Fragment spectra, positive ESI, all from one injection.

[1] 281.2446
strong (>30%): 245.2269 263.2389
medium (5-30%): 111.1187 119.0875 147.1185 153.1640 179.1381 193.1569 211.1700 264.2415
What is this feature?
Tentative composition C18H33O2+. Estimated probability 0.55. RT = 366 s.
Peaks: 263.2389 C18H31O+; 245.2269 C18H29+; 211.1700 C13H23O2+; 193.1569 C13H21O+; 153.1640 C11H21+; 147.1185 C11H15+

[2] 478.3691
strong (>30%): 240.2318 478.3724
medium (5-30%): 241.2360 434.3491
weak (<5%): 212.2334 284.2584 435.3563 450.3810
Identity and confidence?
Tentative composition C32H48NO2+. Another ion of the same compound would help confirm this. Estimated probability 0.50. RT = 360 s.
Peaks: 478.3724 C32H48NO2+ (precursor); 240.2318 C15H30NO+

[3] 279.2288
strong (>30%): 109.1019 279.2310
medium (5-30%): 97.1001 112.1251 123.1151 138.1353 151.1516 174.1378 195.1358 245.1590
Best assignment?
Composition C18H31O2+; not identified further. A better scan would help confirm this. RT = 357 s

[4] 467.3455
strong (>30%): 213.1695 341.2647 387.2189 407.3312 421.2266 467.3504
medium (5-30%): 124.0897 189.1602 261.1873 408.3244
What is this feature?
Tentative composition C31H47O3+. A better scan would help confirm this. Much of the strong signal is not assigned to this ion. RT = 370 s

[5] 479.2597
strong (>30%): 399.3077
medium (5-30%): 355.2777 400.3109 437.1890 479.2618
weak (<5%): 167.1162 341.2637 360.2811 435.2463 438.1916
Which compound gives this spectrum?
Tentative composition C21H44NaO8S+. Likely class: Organic sulfuric acids and derivatives. A better scan would help confirm this. Estimated probability 0.68. RT = 370 s.
Ranked candidates for C21H44O8S [M+Na]+: CCCCCCCCCCCCCOCCOCCOCCOCCOS(=O)(=O)O (31%); not listed (69%)
Peaks: 479.2618 C21H44NaO8S+ (precursor); 399.3077 C21H44NaO5+; 355.2777 C19H40NaO4+

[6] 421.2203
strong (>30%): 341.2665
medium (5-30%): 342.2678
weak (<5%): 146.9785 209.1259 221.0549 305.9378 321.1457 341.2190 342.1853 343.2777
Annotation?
[M+Na]+ of C18H38O7S; a weak lead is 2-[2-(2-dodecoxyethoxy)ethoxy]ethyl hydrogen sulfate, CCCCCCCCCCCCOCCOCCOCCOS(=O)(=O)O or something close to it. A better scan would help confirm this. Estimated probability 0.68. RT = 370 s.
Ranked candidates for C18H38O7S [M+Na]+: 2-[2-(2-dodecoxyethoxy)ethoxy]ethyl hydrogen sulfate, CCCCCCCCCCCCOCCOCCOCCOS(=O)(=O)O (68%); not listed (32%)
Peaks: 341.2665 C18H38NaO4+

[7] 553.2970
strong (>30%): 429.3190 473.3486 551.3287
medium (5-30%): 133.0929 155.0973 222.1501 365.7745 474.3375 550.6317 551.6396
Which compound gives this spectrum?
Composition C24H50NaO10S+; not identified further. A better scan would help confirm this. RT = 354 s

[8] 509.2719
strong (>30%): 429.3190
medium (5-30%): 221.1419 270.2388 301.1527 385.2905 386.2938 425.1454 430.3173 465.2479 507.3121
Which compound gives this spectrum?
Likely formula C22H46O9S ([M+Na]+, ion C22H46NaO9S+). Likely class: Organic sulfuric acids and derivatives. A better scan would help confirm this. Estimated probability 0.88. RT = 354 s.
Ranked candidates for C22H46O9S [M+Na]+: C12-alkyl-5-ethoxy-sulfate, CCCCCCCCCCCCOCCOCCOCCOCCOCCOS(=O)(=O)O (35%); not listed (65%)
Peaks: 429.3190 C22H46NaO6+; 385.2905 C20H42NaO5+

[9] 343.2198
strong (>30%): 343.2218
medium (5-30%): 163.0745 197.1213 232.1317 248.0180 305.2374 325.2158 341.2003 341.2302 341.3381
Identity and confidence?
Tentative composition C20H32NaO3+. A better scan would help confirm this. RT = 367 s

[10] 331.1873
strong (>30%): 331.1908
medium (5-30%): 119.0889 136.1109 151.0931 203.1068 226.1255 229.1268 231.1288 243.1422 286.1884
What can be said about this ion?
Tentative composition C20H27O4+. A better scan would help confirm this. RT = 368 s

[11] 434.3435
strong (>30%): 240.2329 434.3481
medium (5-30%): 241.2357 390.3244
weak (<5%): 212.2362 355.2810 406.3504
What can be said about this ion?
Likely formula C23H47NO6 ([M+H]+, ion C23H48NO6+). Estimated probability 0.84. RT = 359 s.
Ranked candidates for C23H47NO6 [M+H]+: CCCCCCCCCCCCN(C=O)CCOCCOCCOCCOCCO (in silico) (23%); not listed (77%)
Peaks: 434.3481 C23H48NO6+ (precursor); 390.3244 C21H44NO5+; 240.2329 C15H30NO+

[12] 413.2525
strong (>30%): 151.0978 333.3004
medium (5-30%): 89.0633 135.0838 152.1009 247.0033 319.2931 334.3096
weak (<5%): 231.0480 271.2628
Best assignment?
Likely formula C19H40O7S ([M+H]+, ion C19H41O7S+). Likely class: Organic sulfuric acids and derivatives. A better scan would help confirm this. Estimated probability 0.79. RT = 368 s.
Ranked candidates for C19H40O7S [M+H]+: 2-[2-(2-tridecoxyethoxy)ethoxy]ethyl hydrogen sulfate, CCCCCCCCCCCCCOCCOCCOCCOS(=O)(=O)O (35%); not listed (65%)
Peaks: 333.3004 C19H41O4+; 271.2628 C17H35O2+; 151.0978 C6H15O4+; 135.0838 C6H15OS+

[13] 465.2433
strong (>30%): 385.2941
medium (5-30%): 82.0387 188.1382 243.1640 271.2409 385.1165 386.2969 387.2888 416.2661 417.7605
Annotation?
Tentative composition C20H42NaO8S+. A better scan would help confirm this. Estimated probability 0.56. RT = 353 s.
Ranked candidates for C20H42O8S [M+Na]+: CCCCCCCCCCCCOCCOCCOCCOCCOS(=O)(=O)O (34%); not listed (66%)
Peaks: 385.2941 C20H42NaO5+

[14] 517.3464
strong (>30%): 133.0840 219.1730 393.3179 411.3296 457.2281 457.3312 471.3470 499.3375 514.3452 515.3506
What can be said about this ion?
Composition C31H49O6+; not identified further. A better scan would help confirm this. Much of the strong signal is not assigned to this ion. RT = 367 s

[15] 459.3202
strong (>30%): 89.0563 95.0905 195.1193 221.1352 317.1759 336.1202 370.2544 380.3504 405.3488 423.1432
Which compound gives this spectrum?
Tentative composition C30H44NaO2+. Another ion of the same compound would help confirm this. RT = 354 s

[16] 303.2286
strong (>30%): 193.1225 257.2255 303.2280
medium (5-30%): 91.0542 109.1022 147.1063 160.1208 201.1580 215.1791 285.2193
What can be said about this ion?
Composition C18H32NaO2+; not identified further. Another ion of the same compound would help confirm this. RT = 369 s

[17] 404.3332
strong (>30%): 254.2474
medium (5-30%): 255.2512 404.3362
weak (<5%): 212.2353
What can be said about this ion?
Likely formula C22H45NO5 ([M+H]+, ion C22H46NO5+). Estimated probability 0.81. RT = 364 s.
Ranked candidates for C22H45NO5 [M+H]+: CCCCCCCCCCCCN(CCOCCOCCOCCO)C(C)=O (in silico) (16%); not listed (84%)
Peaks: 404.3362 C22H46NO5+ (precursor); 254.2474 C16H32NO+

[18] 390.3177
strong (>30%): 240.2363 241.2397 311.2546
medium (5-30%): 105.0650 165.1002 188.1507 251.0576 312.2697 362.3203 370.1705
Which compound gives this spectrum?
Tentative composition C21H44NO5+. A better scan would help confirm this. RT = 363 s

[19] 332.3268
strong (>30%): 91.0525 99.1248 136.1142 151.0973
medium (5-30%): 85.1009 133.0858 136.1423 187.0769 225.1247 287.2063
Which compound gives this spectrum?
Tentative composition C23H42N+. A better scan would help confirm this. RT = 369 s

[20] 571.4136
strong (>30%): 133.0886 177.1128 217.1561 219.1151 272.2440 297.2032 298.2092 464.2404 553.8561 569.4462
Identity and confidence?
Tentative composition C30H60NaO8+. Another ion of the same compound would help confirm this. Much of the strong signal is not assigned to this ion. RT = 351 s

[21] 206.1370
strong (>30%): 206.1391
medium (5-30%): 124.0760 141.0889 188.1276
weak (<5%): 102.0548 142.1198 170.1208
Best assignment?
Likely formula C9H19NO4 ([M+H]+, ion C9H20NO4+). Estimated probability 0.82. RT = 366 s.
Ranked candidates for C9H19NO4 [M+H]+: Dexpanthenol, CC(C)(CO)C(O)C(=O)NCCCO (17%); CC(NCCCCCC(=O)O)C(O)O (12%); not listed (71%)
Peaks: 206.1391 C9H20NO4+ (precursor); 188.1276 C9H18NO3+; 141.0889 C8H13O2+; 124.0760 C7H10NO+; 102.0548 C4H8NO2+

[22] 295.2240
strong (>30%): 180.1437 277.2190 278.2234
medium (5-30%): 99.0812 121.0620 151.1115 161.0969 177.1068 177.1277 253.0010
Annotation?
Tentative composition C18H31O3+. A better scan would help confirm this. Estimated probability 0.89. RT = 366 s.
Peaks: 277.2190 C18H29O2+; 177.1277 C12H17O+; 161.0969 C11H13O+; 151.1115 C10H15O+; 99.0812 C6H11O+

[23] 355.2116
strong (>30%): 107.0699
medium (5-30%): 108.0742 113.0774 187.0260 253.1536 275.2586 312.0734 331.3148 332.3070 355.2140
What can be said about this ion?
[M+H]+ of C16H34O6S; probably 2-(2-dodecoxyethoxy)ethyl hydrogen sulfate, CCCCCCCCCCCCOCCOCCOS(=O)(=O)O or a near isomer. Likely class: Organic sulfuric acids and derivatives. Estimated probability 0.72. RT = 364 s.
Ranked candidates for C16H34O6S [M+H]+: 2-(2-dodecoxyethoxy)ethyl hydrogen sulfate, CCCCCCCCCCCCOCCOCCOS(=O)(=O)O (72%); not listed (28%)
Peaks: 355.2140 C16H35O6S+ (precursor); 275.2586 C16H35O3+; 187.0260 C4H11O6S+; 107.0699 C4H11O3+

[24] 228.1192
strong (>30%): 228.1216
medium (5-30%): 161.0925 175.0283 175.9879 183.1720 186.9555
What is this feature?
Tentative composition C9H19NNaO4+. Another ion of the same compound would help confirm this. RT = 351 s

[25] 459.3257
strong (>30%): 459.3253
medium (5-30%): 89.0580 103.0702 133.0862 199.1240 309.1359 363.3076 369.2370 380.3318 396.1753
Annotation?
Tentative composition C30H44NaO2+. Another ion of the same compound would help confirm this. RT = 352 s

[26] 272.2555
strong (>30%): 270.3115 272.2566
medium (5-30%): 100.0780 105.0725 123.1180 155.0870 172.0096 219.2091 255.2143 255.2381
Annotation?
Composition C16H34NO2+; not identified further. A better scan would help confirm this. RT = 365 s

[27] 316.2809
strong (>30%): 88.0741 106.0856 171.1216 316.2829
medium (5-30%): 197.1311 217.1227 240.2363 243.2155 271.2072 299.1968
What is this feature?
Tentative composition C18H38NO3+. A better scan would help confirm this. Much of the strong signal is not assigned to this ion. RT = 357 s

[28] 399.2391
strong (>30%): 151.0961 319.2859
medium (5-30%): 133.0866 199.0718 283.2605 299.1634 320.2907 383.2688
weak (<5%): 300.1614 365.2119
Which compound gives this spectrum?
[M+H]+ of C18H38O7S; a weak lead is 2-[2-(2-dodecoxyethoxy)ethoxy]ethyl hydrogen sulfate, CCCCCCCCCCCCOCCOCCOCCOS(=O)(=O)O or something close to it. Likely class: Organic sulfuric acids and derivatives. A better scan would help confirm this. Estimated probability 0.61. RT = 369 s.
Ranked candidates for C18H38O7S [M+H]+: 2-[2-(2-dodecoxyethoxy)ethoxy]ethyl hydrogen sulfate, CCCCCCCCCCCCOCCOCCOCCOS(=O)(=O)O (61%); not listed (39%)
Peaks: 319.2859 C18H39O4+; 151.0961 C6H15O4+; 133.0866 C6H13O3+

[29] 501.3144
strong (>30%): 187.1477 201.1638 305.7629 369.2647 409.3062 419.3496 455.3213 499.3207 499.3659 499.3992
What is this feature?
Tentative composition C30H45O6+. A better scan would help confirm this. Much of the strong signal is not assigned to this ion. RT = 354 s

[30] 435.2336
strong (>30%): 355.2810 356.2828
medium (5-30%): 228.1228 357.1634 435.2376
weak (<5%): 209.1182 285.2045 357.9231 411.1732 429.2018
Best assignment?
[M+Na]+ of C19H40O7S; a weak lead is 2-[2-(2-tridecoxyethoxy)ethoxy]ethyl hydrogen sulfate, CCCCCCCCCCCCCOCCOCCOCCOS(=O)(=O)O or something close to it. A better scan would help confirm this. Estimated probability 0.68. RT = 366 s.
Ranked candidates for C19H40O7S [M+Na]+: 2-[2-(2-tridecoxyethoxy)ethoxy]ethyl hydrogen sulfate, CCCCCCCCCCCCCOCCOCCOCCOS(=O)(=O)O (68%); not listed (32%)
Peaks: 435.2376 C19H40NaO7S+ (precursor); 355.2810 C19H40NaO4+

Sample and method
Instrument: maXis
Study design: Skin swab extracts from human subjects, including lesions, were analysed by LC-MS/MS for untargeted metabolomics. Swabs were arranged on two plates, with blanks, pooled QCs, saline and lotion controls.
Preparation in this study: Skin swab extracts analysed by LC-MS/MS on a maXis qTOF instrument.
Run type: pooled QC
Study: skin swabs
